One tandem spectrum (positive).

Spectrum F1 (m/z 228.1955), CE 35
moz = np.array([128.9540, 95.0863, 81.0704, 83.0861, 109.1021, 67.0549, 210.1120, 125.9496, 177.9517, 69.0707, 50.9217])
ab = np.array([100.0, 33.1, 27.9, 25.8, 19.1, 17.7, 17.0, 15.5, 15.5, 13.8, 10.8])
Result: Ion formula probably C13H26NO2+. Retention time: 16.0 min.

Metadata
Sample metadata: blank or medium control
Repository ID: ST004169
